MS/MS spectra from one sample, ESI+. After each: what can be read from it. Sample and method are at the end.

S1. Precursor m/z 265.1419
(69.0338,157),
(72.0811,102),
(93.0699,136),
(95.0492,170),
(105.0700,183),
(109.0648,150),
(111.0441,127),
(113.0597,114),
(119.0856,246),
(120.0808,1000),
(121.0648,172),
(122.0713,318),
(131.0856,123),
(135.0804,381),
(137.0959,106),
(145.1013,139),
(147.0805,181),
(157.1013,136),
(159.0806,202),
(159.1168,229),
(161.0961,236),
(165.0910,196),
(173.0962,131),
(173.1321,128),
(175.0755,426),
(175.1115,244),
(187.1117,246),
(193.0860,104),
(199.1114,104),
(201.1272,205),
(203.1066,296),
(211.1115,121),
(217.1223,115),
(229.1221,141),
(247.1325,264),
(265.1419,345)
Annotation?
Losses from the precursor: H2O to 247.1325, 2 H2O to 229.1221, 3 H2O to 211.1115, CH2O2 + H2O to 201.1272. By mass alone: 159.1168 C12H15+, 135.0804 C9H11O+, 120.0808 C8H10N+, 119.0856 C9H11+, 105.0700 C8H9+. Commonly read as 120.0808 (phenylalanine immonium), though other structures fit. No formula scored well. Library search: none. tR 88 s.

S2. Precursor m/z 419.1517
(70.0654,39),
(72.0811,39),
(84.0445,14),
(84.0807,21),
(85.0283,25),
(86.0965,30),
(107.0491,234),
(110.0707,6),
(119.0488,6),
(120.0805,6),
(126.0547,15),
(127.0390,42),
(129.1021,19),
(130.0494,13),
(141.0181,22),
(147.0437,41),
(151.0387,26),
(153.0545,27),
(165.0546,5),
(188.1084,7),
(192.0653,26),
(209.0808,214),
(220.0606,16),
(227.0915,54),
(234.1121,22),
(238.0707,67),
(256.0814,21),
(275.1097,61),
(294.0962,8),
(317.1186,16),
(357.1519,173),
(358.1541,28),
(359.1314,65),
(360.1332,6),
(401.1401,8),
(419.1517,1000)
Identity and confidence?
Losses from the precursor: C2H4O2 to 359.1314. By mass alone: 86.0965 C5H12N+, 85.0283 C4H5O2+, 84.0807 C5H10N+, 72.0811 C4H10N+, 70.0654 C4H8N+. Commonly read as 70.0654 (proline immonium), though other structures fit. No formula scored well. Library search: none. tR 89 s.

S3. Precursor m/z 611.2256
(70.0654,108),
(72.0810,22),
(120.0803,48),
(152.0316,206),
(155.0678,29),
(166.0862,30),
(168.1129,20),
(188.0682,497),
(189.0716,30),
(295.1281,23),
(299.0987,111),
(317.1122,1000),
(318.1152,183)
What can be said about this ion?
By mass alone: 70.0654 C4H8N+. Candidate ion formulas, none certain: C22H40N2NaO16+ (score 0.21, explains 94%). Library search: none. tR 89 s.

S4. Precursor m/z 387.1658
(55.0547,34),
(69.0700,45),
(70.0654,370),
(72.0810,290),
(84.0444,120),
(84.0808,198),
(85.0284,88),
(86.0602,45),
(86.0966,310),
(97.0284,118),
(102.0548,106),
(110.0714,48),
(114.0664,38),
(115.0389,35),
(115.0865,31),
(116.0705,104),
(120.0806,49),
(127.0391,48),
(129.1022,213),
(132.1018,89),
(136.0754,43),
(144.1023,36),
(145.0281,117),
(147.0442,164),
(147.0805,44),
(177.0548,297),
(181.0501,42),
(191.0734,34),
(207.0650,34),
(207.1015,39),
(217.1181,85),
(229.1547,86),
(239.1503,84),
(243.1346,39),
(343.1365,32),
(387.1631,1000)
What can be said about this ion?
Losses from the precursor: C6H12O6 to 207.1015. By mass alone: 129.1022 C6H13N2O+, 86.0966 C5H12N+, 84.0808 C5H10N+, 72.0810 C4H10N+, 70.0654 C4H8N+. Commonly read as 86.0966 (leucine or isoleucine immonium), 84.0808 (lysine or pipecolate immonium), 70.0654 (proline immonium), though other structures fit. Candidate ion formulas, none certain: C19H23N4O5+ (score 0.43, explains 100%). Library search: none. tR 93 s.

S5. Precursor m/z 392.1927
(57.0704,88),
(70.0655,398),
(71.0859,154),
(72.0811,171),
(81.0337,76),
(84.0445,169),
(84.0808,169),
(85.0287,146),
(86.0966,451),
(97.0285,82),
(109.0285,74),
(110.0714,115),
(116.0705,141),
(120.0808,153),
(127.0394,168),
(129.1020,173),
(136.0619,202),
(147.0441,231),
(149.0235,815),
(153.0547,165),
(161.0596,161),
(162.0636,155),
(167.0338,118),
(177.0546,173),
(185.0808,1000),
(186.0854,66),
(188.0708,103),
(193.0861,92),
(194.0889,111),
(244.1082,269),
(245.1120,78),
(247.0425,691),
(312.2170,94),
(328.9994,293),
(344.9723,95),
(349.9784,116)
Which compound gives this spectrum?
Tentative composition C17H30NO9+. This ion alone may not settle the call. Confidence 0.60. tR 102 s.

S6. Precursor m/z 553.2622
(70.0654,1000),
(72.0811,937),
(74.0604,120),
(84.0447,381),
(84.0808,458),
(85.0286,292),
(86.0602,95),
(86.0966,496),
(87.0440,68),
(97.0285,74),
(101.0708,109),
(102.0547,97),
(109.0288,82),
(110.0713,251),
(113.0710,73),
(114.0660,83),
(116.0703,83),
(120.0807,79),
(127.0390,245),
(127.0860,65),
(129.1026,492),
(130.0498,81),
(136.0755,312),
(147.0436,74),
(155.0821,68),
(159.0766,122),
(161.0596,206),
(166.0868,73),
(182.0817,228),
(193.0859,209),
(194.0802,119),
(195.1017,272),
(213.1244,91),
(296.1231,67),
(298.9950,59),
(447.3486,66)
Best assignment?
By mass alone: 129.1026 C6H13N2O+, 86.0966 C5H12N+, 84.0808 C5H10N+, 72.0811 C4H10N+, 70.0654 C4H8N+. Commonly read as 86.0966 (leucine or isoleucine immonium), 84.0808 (lysine or pipecolate immonium), 70.0654 (proline immonium), though other structures fit. No formula scored well. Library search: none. tR 102 s.

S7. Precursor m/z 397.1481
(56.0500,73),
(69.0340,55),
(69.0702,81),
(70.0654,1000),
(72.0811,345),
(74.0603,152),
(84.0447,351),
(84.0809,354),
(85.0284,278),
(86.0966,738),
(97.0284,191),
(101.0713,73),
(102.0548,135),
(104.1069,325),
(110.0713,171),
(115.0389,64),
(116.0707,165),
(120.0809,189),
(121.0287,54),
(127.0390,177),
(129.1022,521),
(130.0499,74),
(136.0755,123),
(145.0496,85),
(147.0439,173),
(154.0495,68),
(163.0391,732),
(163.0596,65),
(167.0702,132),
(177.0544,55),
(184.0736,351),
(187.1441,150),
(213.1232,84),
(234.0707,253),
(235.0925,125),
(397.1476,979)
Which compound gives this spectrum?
By mass alone: 129.1022 C6H13N2O+, 86.0966 C5H12N+, 84.0809 C5H10N+, 84.0447 C4H6NO+, 70.0654 C4H8N+. Commonly read as 84.0809 (lysine or pipecolate immonium), 84.0447 (glutamate or glutamine fragment), 70.0654 (proline immonium), though other structures fit. No formula scored well. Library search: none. tR 106 s.

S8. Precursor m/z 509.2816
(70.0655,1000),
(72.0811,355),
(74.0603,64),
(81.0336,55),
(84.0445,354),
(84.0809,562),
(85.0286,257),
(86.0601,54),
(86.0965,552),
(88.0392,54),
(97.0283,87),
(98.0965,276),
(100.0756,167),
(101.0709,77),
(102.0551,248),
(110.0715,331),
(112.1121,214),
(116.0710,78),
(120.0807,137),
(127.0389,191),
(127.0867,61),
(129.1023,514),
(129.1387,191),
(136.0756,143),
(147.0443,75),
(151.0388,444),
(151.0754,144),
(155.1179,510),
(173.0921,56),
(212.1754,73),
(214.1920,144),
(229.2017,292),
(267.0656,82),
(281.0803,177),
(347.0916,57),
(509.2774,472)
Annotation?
By mass alone: 155.1179 C8H15N2O+, 129.1023 C6H13N2O+, 86.0965 C5H12N+, 84.0809 C5H10N+, 70.0655 C4H8N+. Commonly read as 86.0965 (leucine or isoleucine immonium), 84.0809 (lysine or pipecolate immonium), 70.0655 (proline immonium), though other structures fit. Candidate ion formulas, none certain: C21H41N4O10+ (score 0.17, explains 96%). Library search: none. tR 107 s.

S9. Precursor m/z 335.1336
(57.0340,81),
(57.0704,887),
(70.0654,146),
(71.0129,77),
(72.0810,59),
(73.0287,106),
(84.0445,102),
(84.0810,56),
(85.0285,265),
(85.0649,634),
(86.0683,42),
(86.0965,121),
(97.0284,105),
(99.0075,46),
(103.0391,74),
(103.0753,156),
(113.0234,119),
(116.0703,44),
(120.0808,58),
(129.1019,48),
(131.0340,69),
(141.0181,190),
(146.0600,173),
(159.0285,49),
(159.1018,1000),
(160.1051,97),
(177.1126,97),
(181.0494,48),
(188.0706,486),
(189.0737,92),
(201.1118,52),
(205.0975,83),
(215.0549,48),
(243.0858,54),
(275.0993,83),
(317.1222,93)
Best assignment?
Losses from the precursor: C6H8O6 to 159.1018. By mass alone: 159.1018 C8H15O3+, 103.0753 C5H11O2+, 85.0649 C5H9O+, 85.0285 C4H5O2+, 57.0704 C4H9+. No formula scored well. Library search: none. tR 114 s.

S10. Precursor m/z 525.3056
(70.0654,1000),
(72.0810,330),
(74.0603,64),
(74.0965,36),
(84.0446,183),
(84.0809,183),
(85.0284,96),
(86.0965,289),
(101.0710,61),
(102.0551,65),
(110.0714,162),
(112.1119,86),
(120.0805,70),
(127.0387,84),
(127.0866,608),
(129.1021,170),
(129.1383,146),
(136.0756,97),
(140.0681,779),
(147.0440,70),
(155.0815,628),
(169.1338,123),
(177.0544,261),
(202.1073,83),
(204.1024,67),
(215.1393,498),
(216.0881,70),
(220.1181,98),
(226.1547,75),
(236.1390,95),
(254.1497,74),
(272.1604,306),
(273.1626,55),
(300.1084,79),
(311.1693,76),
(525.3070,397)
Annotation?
Tentative composition C24H41N6O7+. Confidence 0.72. tR 117 s.

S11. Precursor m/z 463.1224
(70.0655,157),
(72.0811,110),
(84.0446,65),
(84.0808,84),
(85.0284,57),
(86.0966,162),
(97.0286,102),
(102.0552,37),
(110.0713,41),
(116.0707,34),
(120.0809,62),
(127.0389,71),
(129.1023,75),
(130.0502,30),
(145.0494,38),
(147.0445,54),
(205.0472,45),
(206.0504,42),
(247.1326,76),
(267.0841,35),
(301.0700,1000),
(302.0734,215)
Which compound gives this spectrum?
Losses from the precursor: C6H10O5 to 301.0700. By mass alone: 97.0286 C5H5O2+, 86.0966 C5H12N+, 84.0808 C5H10N+, 72.0811 C4H10N+, 70.0655 C4H8N+. Commonly read as 86.0966 (leucine or isoleucine immonium), 70.0655 (proline immonium), though other structures fit. Candidate ion formulas, none certain: C16H24N4O10P+ (score 0.22, explains 97%). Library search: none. tR 123 s.

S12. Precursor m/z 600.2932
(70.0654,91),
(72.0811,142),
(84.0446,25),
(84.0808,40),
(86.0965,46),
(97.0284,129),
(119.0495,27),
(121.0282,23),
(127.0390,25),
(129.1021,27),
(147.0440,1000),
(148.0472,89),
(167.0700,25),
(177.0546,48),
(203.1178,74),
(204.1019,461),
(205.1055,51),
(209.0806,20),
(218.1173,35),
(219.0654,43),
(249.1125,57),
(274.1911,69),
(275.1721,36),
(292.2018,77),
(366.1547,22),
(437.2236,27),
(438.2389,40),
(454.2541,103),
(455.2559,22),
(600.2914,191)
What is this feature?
Likely formula C31H41N3O9 ([M+H]+, ion C31H42N3O9+). Confidence 0.72. tR 124 s.

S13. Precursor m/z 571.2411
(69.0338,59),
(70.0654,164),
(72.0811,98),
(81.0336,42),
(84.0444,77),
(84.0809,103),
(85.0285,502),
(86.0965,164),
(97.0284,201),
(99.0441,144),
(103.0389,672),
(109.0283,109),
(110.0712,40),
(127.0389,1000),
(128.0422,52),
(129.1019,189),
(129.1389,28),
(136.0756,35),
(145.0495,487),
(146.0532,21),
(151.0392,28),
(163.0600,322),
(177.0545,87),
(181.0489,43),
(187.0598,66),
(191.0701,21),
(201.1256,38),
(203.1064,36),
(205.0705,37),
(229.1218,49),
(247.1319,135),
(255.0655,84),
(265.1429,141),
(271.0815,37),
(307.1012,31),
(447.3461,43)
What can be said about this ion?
By mass alone: 103.0389 C4H7O3+, 97.0284 C5H5O2+, 86.0965 C5H12N+, 85.0285 C4H5O2+, 70.0654 C4H8N+. Commonly read as 86.0965 (leucine or isoleucine immonium), 70.0654 (proline immonium), though other structures fit. No formula scored well. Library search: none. tR 131 s.

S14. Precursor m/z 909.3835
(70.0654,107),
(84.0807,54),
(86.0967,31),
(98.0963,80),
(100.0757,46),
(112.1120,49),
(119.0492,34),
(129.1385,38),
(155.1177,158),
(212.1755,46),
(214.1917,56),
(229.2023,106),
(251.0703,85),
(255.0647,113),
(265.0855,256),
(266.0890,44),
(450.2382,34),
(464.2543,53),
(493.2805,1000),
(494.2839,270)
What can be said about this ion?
By mass alone: 98.0963 C6H12N+, 84.0807 C5H10N+, 70.0654 C4H8N+. No formula scored well. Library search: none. tR 132 s.

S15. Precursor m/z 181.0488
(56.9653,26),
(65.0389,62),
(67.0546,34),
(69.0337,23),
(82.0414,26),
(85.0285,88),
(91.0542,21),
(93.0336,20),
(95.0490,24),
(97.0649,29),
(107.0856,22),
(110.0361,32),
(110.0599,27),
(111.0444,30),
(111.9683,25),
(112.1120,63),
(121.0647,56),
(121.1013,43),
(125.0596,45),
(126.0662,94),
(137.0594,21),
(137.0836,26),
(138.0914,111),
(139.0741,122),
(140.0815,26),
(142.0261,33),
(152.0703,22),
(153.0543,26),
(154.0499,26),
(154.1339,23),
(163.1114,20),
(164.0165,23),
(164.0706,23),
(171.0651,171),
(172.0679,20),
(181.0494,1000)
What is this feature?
Losses from the precursor: CO to 153.0543, CO2 to 137.0594, C3H2O3 to 95.0490. Tentative composition C9H9O4+. tR 134 s.

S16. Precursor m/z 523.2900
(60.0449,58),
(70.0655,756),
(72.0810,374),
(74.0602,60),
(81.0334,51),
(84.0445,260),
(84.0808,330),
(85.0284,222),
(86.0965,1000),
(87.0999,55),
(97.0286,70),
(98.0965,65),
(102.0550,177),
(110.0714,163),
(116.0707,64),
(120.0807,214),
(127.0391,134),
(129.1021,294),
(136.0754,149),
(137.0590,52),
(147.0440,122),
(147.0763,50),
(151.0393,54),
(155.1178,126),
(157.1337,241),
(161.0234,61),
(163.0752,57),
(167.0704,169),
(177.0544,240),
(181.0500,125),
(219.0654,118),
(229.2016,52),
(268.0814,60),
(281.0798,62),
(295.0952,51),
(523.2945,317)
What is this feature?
By mass alone: 86.0965 C5H12N+, 84.0808 C5H10N+, 84.0445 C4H6NO+, 72.0810 C4H10N+, 70.0655 C4H8N+. Commonly read as 86.0965 (leucine or isoleucine immonium), 84.0808 (lysine or pipecolate immonium), 84.0445 (glutamate or glutamine fragment), though other structures fit. No formula scored well. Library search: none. tR 136 s.

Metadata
Sample origin: Mus musculus
MS platform: Q Exactive
Preparation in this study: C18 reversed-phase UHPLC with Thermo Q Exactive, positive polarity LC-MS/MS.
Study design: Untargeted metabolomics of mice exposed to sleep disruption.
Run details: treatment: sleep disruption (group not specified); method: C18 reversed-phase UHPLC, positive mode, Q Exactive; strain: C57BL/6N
Study: ONR MouseStudy
Accession: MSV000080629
